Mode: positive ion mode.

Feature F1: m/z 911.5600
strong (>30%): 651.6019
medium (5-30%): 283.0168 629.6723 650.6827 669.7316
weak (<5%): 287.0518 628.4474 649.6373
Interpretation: Best ion formula, uncertain: C49H84O13P+. A better scan would help confirm this. It comes off at 85.5 min.

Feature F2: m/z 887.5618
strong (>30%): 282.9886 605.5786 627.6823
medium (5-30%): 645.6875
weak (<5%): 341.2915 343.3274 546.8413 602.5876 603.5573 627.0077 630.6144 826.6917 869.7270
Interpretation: Best ion formula, uncertain: C47H84O13P+. A better scan would help confirm this. It comes off at 86.7 min.

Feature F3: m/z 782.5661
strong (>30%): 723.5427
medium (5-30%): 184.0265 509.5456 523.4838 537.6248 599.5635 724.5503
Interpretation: Composition C42H82NNaO8P+; not identified further. A better scan would help confirm this. Some main peaks are unassigned, so the spectrum may be mixed. It comes off at 85.4 min.

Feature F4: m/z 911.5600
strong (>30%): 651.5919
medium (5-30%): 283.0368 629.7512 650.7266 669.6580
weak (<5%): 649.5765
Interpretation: Tentatively the lipid PI 38:3 (C47H85O13P, [M+Na]+). A better scan would help confirm this. It comes off at 84.4 min.

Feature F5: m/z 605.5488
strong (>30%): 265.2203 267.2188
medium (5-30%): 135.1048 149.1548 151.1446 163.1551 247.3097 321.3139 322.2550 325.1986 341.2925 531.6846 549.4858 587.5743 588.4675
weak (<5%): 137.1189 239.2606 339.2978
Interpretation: Best ion formula, uncertain: C39H73O4+. Some main peaks are unassigned, so the spectrum may be mixed. It comes off at 87.1 min.

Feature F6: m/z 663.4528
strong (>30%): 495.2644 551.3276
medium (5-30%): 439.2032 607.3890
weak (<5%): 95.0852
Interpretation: [M+H]+ of C42H63O4P; probably Tris(2,4-di-tert-butylphenyl)phosphate, CC(C)(C)c1ccc(OP(=O)(Oc2ccc(C(C)(C)C)cc2C(C)(C)C)Oc2ccc(C(C)(C)C)cc2C(C)(C)C)c(C(C)(C)C)c1 or a near isomer. Likely class: Organic phosphoric acids and derivatives. It comes off at 84.1 min.
Ranked candidates for C42H63O4P [M+H]+: 0.43 Tris(2,4-di-tert-butylphenyl)phosphate, CC(C)(C)c1ccc(OP(=O)(Oc2ccc(C(C)(C)C)cc2C(C)(C)C)Oc2ccc(C(C)(C)C)cc2C(C)(C)C)c(C(C)(C)C)c1 | 0.04 tris(3,5-ditert-butylphenyl) phosphate, CC(C)(C)c1cc(OP(=O)(Oc2cc(C(C)(C)C)cc(C(C)(C)C)c2)Oc2cc(C(C)(C)C)cc(C(C)(C)C)c2)cc(C(C)(C)C)c1 | 0.53 none of these

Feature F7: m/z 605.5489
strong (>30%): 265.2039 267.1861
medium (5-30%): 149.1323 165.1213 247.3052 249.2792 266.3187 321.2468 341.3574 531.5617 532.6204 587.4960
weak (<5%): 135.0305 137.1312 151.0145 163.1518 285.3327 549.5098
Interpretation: Composition C39H73O4+; not identified further. A better scan would help confirm this. Some main peaks are unassigned, so the spectrum may be mixed. It comes off at 86.0 min.

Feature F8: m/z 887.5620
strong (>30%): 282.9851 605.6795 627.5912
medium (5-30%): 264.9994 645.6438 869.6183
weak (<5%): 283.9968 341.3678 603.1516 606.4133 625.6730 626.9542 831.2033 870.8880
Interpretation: Probably PI 38:4, C47H83O13P, as [M+H]+. A better scan would help confirm this. It comes off at 84.6 min.

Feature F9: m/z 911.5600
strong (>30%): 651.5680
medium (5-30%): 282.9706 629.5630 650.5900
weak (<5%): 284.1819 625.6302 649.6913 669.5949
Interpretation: Probably PI 38:3, C47H85O13P, as [M+Na]+. A better scan would help confirm this. It comes off at 86.6 min.

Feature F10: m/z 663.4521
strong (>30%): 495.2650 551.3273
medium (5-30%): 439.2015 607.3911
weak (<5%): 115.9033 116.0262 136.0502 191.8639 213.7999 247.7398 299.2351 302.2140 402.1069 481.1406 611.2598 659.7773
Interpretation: [M+H]+ of C42H63O4P; probably Tris(2,4-di-tert-butylphenyl)phosphate, CC(C)(C)c1ccc(OP(=O)(Oc2ccc(C(C)(C)C)cc2C(C)(C)C)Oc2ccc(C(C)(C)C)cc2C(C)(C)C)c(C(C)(C)C)c1 or a near isomer. It comes off at 85.2 min.
Ranked candidates for C42H63O4P [M+H]+: 0.43 Tris(2,4-di-tert-butylphenyl)phosphate, CC(C)(C)c1ccc(OP(=O)(Oc2ccc(C(C)(C)C)cc2C(C)(C)C)Oc2ccc(C(C)(C)C)cc2C(C)(C)C)c(C(C)(C)C)c1 | 0.04 tris(3,5-ditert-butylphenyl) phosphate, CC(C)(C)c1cc(OP(=O)(Oc2cc(C(C)(C)C)cc(C(C)(C)C)c2)Oc2cc(C(C)(C)C)cc(C(C)(C)C)c2)cc(C(C)(C)C)c1 | 0.53 none of these

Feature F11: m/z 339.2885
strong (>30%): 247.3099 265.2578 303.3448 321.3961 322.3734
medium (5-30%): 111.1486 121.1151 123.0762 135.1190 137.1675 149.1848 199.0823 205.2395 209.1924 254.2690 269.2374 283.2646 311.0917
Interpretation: Composition C21H39O3+; not identified further. A better scan would help confirm this. Some main peaks are unassigned, so the spectrum may be mixed. It comes off at 85.0 min.

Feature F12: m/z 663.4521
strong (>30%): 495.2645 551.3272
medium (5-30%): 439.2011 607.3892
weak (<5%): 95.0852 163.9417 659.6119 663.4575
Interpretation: [M+H]+ of C42H63O4P; probably Tris(2,4-di-tert-butylphenyl)phosphate, CC(C)(C)c1ccc(OP(=O)(Oc2ccc(C(C)(C)C)cc2C(C)(C)C)Oc2ccc(C(C)(C)C)cc2C(C)(C)C)c(C(C)(C)C)c1 or a near isomer. It comes off at 86.2 min.
Ranked candidates for C42H63O4P [M+H]+: 0.43 Tris(2,4-di-tert-butylphenyl)phosphate, CC(C)(C)c1ccc(OP(=O)(Oc2ccc(C(C)(C)C)cc2C(C)(C)C)Oc2ccc(C(C)(C)C)cc2C(C)(C)C)c(C(C)(C)C)c1 | 0.04 tris(3,5-ditert-butylphenyl) phosphate, CC(C)(C)c1cc(OP(=O)(Oc2cc(C(C)(C)C)cc(C(C)(C)C)c2)Oc2cc(C(C)(C)C)cc(C(C)(C)C)c2)cc(C(C)(C)C)c1 | 0.53 none of these

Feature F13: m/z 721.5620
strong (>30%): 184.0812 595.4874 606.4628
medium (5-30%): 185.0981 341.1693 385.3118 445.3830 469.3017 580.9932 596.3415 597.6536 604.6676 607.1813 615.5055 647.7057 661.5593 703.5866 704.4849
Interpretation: Best ion formula, uncertain: C42H78N2O5P+. A better scan would help confirm this. It comes off at 86.2 min.

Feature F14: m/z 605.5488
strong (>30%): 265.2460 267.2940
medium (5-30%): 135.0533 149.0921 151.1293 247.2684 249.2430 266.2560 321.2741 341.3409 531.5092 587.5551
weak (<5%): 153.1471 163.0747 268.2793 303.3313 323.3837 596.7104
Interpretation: Best ion formula, uncertain: C39H73O4+. Some main peaks are unassigned, so the spectrum may be mixed. It comes off at 84.9 min.

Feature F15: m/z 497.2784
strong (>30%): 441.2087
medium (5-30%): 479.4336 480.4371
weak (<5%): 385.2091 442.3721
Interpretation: Composition C28H43NaO4P+; not identified further. This ion alone may not settle the call. Some main peaks are unassigned, so the spectrum may be mixed. It comes off at 84.7 min.

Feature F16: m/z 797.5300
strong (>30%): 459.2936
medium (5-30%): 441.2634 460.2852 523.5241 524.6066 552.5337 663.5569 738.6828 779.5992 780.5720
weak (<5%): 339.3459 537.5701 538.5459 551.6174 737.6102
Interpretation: Best ion formula, uncertain: C42H79NaO10P+. It comes off at 86.7 min.

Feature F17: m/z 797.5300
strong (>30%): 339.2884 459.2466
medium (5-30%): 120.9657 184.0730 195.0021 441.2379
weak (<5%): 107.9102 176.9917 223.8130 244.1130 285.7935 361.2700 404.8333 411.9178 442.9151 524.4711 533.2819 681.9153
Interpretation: Best ion formula, uncertain: C42H79NaO10P+. It comes off at 85.2 min.

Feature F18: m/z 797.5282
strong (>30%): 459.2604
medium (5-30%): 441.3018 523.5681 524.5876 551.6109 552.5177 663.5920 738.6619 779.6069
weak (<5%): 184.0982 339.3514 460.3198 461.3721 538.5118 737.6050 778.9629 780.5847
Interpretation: Best ion formula, uncertain: C42H79NaO10P+. A better scan would help confirm this. It comes off at 84.1 min.

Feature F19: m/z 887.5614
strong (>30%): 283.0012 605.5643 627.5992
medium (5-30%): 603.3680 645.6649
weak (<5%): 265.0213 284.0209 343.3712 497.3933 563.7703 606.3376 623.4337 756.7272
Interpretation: Tentatively the lipid PI 38:4 (C47H83O13P, [M+H]+). A better scan would help confirm this. It comes off at 85.6 min.

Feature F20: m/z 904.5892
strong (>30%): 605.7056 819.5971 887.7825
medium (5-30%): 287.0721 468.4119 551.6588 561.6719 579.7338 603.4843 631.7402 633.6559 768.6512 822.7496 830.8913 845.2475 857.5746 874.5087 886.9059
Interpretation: Best ion formula, uncertain: C47H87NO13P+. It comes off at 84.8 min.

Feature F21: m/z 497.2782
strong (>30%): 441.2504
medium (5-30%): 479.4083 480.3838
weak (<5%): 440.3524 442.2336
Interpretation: Composition C28H43NaO4P+; not identified further. This ion alone may not settle the call. It comes off at 85.7 min.

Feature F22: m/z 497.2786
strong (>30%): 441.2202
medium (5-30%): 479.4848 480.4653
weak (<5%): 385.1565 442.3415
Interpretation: Composition C28H43NaO4P+; not identified further. This ion alone may not settle the call. It comes off at 86.8 min.

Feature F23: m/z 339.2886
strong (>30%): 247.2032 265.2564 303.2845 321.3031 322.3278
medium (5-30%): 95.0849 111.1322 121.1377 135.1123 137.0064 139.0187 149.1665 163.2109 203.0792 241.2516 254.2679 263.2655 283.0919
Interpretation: Best ion formula, uncertain: C21H39O3+. Some main peaks are unassigned, so the spectrum may be mixed. It comes off at 86.4 min.

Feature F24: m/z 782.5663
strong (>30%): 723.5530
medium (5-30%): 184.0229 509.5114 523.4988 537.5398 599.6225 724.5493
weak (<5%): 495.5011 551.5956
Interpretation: Lipid PC 34:1 (C42H82NO8P, [M+Na]+); chains and positions are not fixed. A better scan would help confirm this. It comes off at 84.3 min.

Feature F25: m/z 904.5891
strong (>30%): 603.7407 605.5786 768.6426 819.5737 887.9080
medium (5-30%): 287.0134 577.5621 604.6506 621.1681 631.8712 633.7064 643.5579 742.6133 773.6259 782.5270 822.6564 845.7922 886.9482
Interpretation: Tentatively the lipid PI 38:4 (C47H83O13P, [M+NH4]+). It comes off at 85.8 min.

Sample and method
Organism: Homo sapiens
Acquired on: LTQ Orbitrap Velos
Preparation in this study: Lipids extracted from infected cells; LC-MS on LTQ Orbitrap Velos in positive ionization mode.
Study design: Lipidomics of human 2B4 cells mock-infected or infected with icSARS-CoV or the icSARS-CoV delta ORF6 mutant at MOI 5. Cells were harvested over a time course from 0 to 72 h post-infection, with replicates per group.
Strain: 2B4
Method: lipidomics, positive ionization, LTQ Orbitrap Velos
Material: cells
Dose: MOI 5
Treatment: icSARS-CoV infection
Time: 72 h post-infection
Title: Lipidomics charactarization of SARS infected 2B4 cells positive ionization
Keywords: proteomics
Repository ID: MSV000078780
